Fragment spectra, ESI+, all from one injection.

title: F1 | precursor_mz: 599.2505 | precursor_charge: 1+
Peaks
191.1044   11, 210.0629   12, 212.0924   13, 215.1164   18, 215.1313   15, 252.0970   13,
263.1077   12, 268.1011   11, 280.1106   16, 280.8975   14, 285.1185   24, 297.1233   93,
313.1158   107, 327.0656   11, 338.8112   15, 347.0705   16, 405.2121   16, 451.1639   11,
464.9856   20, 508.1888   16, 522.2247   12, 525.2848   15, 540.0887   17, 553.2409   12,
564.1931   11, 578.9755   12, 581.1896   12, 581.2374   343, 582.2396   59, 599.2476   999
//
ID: C33H35N4O7+; most likely C33H34N4O7 as [M+H]+. No structure assigned. Likely class: Tetrapyrroles and derivatives. (p = 0.86).
Fragment ions: 599.2476: C33H35N4O7+ precursor | 581.2374: C33H33N4O6+ (H2O lost) | 313.1158: C14H19NO7+• | 297.1233: C17H17N2O3+ | 285.1185: C11H17N4O5+ | 280.1106: C21H14N+ | 215.1164: C13H15N2O+

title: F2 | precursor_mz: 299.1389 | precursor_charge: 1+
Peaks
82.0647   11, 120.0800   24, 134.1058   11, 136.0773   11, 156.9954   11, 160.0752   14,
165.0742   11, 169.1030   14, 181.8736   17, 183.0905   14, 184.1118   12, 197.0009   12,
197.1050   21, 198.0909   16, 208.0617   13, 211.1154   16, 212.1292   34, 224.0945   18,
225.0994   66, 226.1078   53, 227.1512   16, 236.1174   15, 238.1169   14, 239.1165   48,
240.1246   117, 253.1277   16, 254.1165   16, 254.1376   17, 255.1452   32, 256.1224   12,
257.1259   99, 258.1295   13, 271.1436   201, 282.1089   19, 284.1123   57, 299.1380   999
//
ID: Neutral losses: CO to 271.1436, C2H4O2 to 239.1165. Low-mass fragments fit 120.0800 C8H10N+, 82.0647 C5H8N+. Formula: undetermined. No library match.

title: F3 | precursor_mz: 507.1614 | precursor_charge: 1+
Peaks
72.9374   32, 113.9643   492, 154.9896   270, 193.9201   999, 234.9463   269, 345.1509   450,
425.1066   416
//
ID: Tentative formulas, best first: C24H31N2O6S2+ (score 0.14, explains 77%). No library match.

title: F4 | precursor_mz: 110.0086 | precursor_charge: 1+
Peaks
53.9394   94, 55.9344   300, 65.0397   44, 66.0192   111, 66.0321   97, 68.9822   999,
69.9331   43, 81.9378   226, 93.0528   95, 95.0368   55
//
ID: Reads as inorganic or metal-containing ion. (p = 0.80).

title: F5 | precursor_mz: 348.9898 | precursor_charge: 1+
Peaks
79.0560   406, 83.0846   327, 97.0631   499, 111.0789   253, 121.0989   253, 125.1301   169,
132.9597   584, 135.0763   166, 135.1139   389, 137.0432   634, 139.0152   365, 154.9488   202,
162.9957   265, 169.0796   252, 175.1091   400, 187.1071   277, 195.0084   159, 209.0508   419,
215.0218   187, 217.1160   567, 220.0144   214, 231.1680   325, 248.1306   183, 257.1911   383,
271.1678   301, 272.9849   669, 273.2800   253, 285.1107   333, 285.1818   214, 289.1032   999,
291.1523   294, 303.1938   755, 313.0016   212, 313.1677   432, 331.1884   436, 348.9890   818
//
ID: Formula: undetermined. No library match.

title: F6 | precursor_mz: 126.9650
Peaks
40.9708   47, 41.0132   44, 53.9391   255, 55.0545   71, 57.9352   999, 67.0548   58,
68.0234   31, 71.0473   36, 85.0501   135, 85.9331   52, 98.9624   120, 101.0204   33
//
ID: Reads as inorganic or metal-containing ion. (p = 0.80).

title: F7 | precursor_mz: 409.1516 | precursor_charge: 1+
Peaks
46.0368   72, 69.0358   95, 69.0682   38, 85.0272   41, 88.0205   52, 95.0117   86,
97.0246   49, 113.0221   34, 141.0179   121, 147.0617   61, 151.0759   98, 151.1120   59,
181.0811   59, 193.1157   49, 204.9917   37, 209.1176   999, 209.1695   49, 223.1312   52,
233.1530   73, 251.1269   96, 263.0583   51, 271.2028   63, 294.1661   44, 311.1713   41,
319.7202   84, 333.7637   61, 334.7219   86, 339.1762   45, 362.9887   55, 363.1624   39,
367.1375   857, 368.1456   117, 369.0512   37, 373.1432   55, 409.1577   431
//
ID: Low-mass fragments fit 151.1120 C10H15O+, 141.0179 C6H5O4+. Formula: undetermined. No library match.

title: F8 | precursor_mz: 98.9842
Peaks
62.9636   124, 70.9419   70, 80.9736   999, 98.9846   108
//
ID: Reads as inorganic or metal-containing ion. (p = 0.80).

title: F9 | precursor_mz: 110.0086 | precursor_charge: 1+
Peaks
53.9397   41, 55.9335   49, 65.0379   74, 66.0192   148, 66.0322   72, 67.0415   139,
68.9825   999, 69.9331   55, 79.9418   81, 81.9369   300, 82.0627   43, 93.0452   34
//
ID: Reads as inorganic or metal-containing ion. (p = 0.80).

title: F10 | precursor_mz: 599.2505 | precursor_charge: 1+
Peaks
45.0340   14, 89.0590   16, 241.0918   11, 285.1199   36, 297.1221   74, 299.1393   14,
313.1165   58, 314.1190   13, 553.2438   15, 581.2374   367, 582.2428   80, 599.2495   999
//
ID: C33H35N4O7+; most likely C33H34N4O7 as [M+H]+. No structure assigned. Likely class: Tetrapyrroles and derivatives. (p = 0.90).
Fragment ions: 599.2495: C33H35N4O7+ precursor | 581.2374: C33H33N4O6+ (H2O lost) | 553.2438: C32H33N4O5+ (CH2O2 lost) | 313.1165: C17H17N2O4+ | 297.1221: C17H17N2O3+

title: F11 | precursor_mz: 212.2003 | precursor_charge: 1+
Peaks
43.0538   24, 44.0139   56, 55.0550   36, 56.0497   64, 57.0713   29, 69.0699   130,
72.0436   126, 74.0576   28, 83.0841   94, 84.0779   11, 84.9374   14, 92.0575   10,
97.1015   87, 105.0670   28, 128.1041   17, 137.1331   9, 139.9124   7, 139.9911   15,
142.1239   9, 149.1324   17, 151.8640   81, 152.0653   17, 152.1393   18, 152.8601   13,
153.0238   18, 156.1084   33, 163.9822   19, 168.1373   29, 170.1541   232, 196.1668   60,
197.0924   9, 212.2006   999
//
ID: Tentatively N-Ethyl-4-menthane-3-carboxamide, CCNC(=O)C1CC(C)CCC1C(C)C (C13H25NO, [M+H]+). Likely class: Prenol lipids. (p = 0.56).
Fragment ions: 212.2006: C13H26NO+ precursor | 170.1541: C10H20NO+ (C3H6 lost) | 168.1373: C10H18NO+ (C3H8 lost) | 149.1324: C11H17+ (C2H9NO lost) | 97.1015: C7H13+ (C6H13NO lost) | 72.0436: C3H6NO+ (C10H20 lost) | 69.0699: C5H9+ (C8H17NO lost) | 56.0497: C3H6N+ (C10H20O lost) | 55.0550: C4H7+ (C9H19NO lost) | 44.0139: CH2NO+ (C12H24 lost) | 43.0538: C3H7+ (C10H19NO lost)
Candidates for C13H25NO [M+H]+, with the chance of each: N-Ethyl-4-menthane-3-carboxamide, CCNC(=O)C1CC(C)CCC1C(C)C 0.56 | none of these 0.44

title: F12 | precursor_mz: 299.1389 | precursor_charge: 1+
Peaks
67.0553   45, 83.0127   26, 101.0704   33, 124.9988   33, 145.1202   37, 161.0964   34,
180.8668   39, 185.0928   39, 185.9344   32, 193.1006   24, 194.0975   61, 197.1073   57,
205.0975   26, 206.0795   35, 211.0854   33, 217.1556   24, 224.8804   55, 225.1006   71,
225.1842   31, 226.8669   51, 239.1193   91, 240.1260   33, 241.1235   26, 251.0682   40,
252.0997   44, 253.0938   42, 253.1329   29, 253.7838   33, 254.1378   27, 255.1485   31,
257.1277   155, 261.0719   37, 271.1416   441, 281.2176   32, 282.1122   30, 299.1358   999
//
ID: Neutral losses: C2H2O to 257.1277. Low-mass fragments fit 101.0704 C4H9N2O+, 83.0127 C4H3O2+. Formula: undetermined. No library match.

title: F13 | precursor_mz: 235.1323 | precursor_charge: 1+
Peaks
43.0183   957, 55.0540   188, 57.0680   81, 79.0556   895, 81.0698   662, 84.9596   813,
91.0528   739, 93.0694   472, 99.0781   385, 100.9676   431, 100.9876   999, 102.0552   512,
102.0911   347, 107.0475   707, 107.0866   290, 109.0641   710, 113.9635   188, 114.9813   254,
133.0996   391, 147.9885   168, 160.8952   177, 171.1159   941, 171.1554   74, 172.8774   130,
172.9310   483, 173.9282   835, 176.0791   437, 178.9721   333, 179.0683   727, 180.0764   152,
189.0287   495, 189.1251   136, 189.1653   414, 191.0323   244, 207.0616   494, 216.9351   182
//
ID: Tentative composition C14H19O3+. Much of the strong signal is not assigned to this ion.

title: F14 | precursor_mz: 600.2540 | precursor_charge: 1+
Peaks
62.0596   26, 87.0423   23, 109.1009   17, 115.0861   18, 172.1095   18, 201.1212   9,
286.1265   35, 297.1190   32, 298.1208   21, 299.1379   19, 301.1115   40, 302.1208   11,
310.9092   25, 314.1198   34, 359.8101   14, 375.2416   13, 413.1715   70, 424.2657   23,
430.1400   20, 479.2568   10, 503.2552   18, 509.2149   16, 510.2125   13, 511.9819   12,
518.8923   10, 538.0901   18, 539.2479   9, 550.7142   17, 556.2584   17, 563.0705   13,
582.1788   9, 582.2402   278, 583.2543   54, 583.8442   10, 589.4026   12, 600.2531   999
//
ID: Low-mass fragments fit 115.0861 C5H11N2O+, 109.1009 C8H13+, 62.0596 C2H8NO+. Formula: undetermined. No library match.

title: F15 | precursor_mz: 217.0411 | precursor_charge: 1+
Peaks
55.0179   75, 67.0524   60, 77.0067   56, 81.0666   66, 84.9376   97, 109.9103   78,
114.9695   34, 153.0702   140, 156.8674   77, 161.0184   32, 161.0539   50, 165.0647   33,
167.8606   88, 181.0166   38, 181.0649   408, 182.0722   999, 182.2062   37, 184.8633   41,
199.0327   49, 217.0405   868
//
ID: C13H10ClO+; most likely C13H9ClO as [M+H]+. No structure assigned. (p = 0.78).
Fragment ions: 217.0405: C13H10ClO+ precursor | 182.0722: C13H10O+• | 181.0649: C13H9O+ (HCl lost) | 153.0702: C12H9+ (CHClO lost) | 55.0179: C3H3O+ (C10H7Cl lost)

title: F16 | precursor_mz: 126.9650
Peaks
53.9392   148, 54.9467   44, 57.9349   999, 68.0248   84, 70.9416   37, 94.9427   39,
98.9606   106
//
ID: Reads as inorganic or metal-containing ion. (p = 0.80).

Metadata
Species: Homo sapiens
Mass spectrometer: 6545 Q-TOF LC/MS
Title: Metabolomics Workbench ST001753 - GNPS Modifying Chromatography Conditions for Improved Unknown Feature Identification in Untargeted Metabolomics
Tags: GNPS
